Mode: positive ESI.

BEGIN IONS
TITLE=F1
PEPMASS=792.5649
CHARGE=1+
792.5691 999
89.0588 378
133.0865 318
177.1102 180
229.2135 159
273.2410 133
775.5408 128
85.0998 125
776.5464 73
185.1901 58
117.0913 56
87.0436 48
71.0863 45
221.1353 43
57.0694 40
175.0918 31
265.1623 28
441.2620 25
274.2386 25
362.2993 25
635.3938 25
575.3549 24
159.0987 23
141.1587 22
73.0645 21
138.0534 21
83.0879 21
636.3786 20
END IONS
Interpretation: Ion C38H82NO15+, likely [M+NH4]+ of C38H78O15; structure open. Class: Organooxygen compounds. RT = 2.3 min.
Chance of each structure for C38H78O15 [M+NH4]+: CCCCCCCCCCOCCOCCOCCOCCOCCOCCOCCOCCOCCOCCOCCOCCOCCOCCO, p=49% | not listed, p=51%

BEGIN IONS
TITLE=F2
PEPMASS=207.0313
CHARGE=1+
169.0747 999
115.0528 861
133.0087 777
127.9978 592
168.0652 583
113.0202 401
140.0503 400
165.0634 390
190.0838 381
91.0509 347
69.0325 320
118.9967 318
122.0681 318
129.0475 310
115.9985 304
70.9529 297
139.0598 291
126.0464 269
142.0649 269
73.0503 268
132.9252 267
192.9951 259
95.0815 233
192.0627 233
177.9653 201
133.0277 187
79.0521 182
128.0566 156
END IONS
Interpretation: Tentative composition C11H8KN2+. This ion alone may not settle the call. Much of the strong signal is not assigned to this ion. RT = 1.9 min

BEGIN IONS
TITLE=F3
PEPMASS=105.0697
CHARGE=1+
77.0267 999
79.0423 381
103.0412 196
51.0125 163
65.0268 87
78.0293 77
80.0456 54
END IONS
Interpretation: Tentative composition C8H9+. A better scan would help confirm this. Much of the strong signal is not assigned to this ion. RT = 2.0 min

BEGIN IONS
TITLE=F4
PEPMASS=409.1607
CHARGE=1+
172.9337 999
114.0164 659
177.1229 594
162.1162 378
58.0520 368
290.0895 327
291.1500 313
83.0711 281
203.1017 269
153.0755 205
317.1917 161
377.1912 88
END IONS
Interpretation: Tentative composition C22H26NaO6+. A better scan would help confirm this. RT = 2.0 min

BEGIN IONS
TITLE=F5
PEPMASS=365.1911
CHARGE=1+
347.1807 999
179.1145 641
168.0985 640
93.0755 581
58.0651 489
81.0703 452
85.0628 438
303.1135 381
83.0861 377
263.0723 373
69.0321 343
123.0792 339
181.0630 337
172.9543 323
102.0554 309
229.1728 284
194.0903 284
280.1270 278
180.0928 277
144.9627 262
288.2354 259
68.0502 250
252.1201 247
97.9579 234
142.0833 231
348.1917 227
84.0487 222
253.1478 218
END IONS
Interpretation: Losses from the precursor: H2O to 347.1807. Small ions: 102.0554 C4H8NO2+, 83.0861 C6H11+, 81.0703 C6H9+, 68.0502 C4H6N+, 58.0651 C3H8N+. RT = 1.8 min

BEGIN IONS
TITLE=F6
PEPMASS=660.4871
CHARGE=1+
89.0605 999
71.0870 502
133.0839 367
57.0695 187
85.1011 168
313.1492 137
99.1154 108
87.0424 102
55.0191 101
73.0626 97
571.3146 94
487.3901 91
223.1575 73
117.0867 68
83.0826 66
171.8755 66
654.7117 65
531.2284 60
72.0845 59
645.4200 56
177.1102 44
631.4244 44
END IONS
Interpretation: [M+NH4]+ of C32H66O12; a weak lead is CCCCCCCCCCOCCOCCOCCOCCOCCOCCOCCOCCOCCOCCOCCO or something close to it. Class: Organooxygen compounds. RT = 2.3 min.
Chance of each structure for C32H66O12 [M+NH4]+: CCCCCCCCCCOCCOCCOCCOCCOCCOCCOCCOCCOCCOCCOCCO, p=58% | not listed, p=42%

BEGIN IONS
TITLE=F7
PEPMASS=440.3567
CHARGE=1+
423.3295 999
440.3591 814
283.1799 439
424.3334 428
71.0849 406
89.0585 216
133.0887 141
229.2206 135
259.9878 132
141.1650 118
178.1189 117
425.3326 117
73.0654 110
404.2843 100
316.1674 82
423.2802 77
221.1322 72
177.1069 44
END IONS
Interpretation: Ion C22H50NO7+, likely [M+NH4]+ of C22H46O7; structure open. Class: Organooxygen compounds. A better scan would help confirm this. RT = 2.4 min.
Chance of each structure for C22H46O7 [M+NH4]+: CCCCCCCCCCOCCOCCOCCOCCOCCOCCO, p=41% | CC(C)CCCCCCCOCCOCCOCCOCCOCCOCCO, p=5% | not listed, p=54%

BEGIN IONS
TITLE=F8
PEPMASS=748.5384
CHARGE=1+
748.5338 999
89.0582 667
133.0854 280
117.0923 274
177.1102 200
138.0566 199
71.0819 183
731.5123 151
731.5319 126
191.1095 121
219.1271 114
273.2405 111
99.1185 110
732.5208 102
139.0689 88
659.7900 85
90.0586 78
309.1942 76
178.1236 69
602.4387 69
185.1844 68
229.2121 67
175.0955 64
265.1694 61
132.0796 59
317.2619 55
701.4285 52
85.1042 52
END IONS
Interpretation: Ion C36H78NO14+, likely [M+NH4]+ of C36H74O14; structure open. RT = 2.3 min.
Chance of each structure for C36H74O14 [M+NH4]+: CCCCCCCCCCOCCOCCOCCOCCOCCOCCOCCOCCOCCOCCOCCOCCOCCO, p=38% | not listed, p=62%

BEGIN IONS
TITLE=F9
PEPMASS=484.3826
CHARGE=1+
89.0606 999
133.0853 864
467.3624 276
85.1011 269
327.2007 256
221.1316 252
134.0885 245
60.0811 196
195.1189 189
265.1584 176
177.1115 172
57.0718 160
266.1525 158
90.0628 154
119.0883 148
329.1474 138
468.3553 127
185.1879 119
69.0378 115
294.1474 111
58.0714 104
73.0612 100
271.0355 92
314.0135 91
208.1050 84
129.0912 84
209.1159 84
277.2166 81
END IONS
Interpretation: Ion C24H54NO8+, likely [M+NH4]+ of C24H50O8; structure open. Class: Organooxygen compounds. RT = 2.4 min.
Chance of each structure for C24H50O8 [M+NH4]+: CCCCCCCCCCOCCOCCOCCOCCOCCOCCOCCO, p=38% | CCCCCC(CCCC)OCCOCCOCCOCCOCCOCCOCCO, p=3% | not listed, p=59%

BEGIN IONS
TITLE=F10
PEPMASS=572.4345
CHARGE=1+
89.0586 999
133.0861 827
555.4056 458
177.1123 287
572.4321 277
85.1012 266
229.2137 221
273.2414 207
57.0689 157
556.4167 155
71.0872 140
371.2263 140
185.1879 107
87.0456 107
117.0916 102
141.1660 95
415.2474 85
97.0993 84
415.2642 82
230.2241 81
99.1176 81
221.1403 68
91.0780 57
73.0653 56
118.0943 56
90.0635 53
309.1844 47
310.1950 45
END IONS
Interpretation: [M+NH4]+ of C28H58O10; a weak lead is CCCCCCCCCCOCCOCCOCCOCCOCCOCCOCCOCCOCCO or something close to it. Class: Organooxygen compounds. RT = 2.3 min.
Chance of each structure for C28H58O10 [M+NH4]+: CCCCCCCCCCOCCOCCOCCOCCOCCOCCOCCOCCOCCO, p=53% | not listed, p=47%

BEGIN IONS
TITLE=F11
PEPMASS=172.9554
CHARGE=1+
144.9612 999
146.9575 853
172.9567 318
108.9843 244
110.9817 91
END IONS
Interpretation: Tentative composition C7H3Cl2O+. May be an in-source fragment. RT = 1.8 min

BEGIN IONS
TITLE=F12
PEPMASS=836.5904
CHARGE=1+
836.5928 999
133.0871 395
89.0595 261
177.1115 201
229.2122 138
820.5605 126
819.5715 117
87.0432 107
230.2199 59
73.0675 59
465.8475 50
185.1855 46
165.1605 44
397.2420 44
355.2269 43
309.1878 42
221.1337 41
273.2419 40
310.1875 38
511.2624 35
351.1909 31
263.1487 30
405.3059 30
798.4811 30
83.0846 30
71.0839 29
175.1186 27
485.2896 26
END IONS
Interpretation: Tentative composition C40H86NO16+. Class: Organooxygen compounds. RT = 2.3 min

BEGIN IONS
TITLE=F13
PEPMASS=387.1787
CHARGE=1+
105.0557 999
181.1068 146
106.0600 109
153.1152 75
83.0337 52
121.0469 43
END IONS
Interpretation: Ion C22H27O6+, likely [M+H]+ of C22H26O6; structure open. A better scan would help confirm this. RT = 2.0 min.
Chance of each structure for C22H26O6 [M+H]+: Cc1ccc(C2OC3COC(c4ccc(C)cc4)OC3C(C(O)CO)O2)cc1, p=34% | not listed, p=66%

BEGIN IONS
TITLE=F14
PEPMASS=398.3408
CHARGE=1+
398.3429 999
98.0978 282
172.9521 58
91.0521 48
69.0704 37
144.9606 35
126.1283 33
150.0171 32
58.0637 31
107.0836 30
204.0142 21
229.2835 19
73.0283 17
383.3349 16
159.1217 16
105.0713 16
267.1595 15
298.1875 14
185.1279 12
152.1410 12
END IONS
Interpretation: Assigned ions: 126.1283 C8H16N+, 107.0836 C8H11+, 69.0704 C5H9+, 58.0637 C3H8N+. The ion is C27H44NO+. RT = 2.0 min

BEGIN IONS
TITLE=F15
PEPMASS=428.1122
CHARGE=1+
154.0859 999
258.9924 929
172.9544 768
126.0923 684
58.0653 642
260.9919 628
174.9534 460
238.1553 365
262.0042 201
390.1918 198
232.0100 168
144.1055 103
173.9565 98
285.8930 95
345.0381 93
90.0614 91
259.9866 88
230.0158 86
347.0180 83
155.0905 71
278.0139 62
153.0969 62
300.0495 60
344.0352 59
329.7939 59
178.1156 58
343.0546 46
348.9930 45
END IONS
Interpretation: Assigned ions: 258.9924 C11H9Cl2O3+, 172.9544 C7H3Cl2O+, 154.0859 C8H12NO2+. Ion C19H24Cl2N3O4+, likely [M+H]+ of C19H23Cl2N3O4; structure open. Class: Benzene and substituted derivatives. RT = 2.2 min

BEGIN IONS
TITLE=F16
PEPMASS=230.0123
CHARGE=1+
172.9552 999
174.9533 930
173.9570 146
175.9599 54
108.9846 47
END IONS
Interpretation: Tentative composition C10H10Cl2NO+. Much of the strong signal is not assigned to this ion. RT = 1.9 min

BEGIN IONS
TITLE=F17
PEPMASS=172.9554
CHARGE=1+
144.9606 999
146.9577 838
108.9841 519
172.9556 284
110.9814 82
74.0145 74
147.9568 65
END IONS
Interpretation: Reads as inorganic or metal-containing ion. RT = 2.2 min

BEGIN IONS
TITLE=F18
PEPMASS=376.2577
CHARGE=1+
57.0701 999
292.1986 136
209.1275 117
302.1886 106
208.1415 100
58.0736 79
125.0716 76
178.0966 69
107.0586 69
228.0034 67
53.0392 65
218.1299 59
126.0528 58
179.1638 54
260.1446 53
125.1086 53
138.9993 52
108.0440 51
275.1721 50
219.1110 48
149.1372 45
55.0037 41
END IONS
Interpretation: Likely CC(C)(C)C(=O)Nc1cc(NC(=O)C(C)(C)C)cc(NC(=O)C(C)(C)C)c1 (C21H33N3O3, [M+H]+). Class: Benzene and substituted derivatives. RT = 2.1 min.
Chance of each structure for C21H33N3O3 [M+H]+: CC(C)(C)C(=O)Nc1cc(NC(=O)C(C)(C)C)cc(NC(=O)C(C)(C)C)c1, p=71% | not listed, p=29%

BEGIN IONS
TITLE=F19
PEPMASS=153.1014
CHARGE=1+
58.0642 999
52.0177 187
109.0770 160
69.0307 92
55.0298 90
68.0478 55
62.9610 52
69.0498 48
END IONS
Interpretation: Ion C8H13N2O+, likely [M+H]+ of C8H12N2O; structure open. RT = 2.2 min

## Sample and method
Sample origin: Antarctic bacteria
Acquired on: Agilent QTOF
Study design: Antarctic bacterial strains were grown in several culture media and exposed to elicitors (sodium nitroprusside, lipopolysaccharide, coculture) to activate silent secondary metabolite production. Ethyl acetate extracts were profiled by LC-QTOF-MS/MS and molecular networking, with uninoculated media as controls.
Treatment: untreated control
Medium: ISP4
Dataset: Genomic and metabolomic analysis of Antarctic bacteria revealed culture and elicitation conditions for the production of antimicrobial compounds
Tags: Metabolome, Antarctic, Bacteria
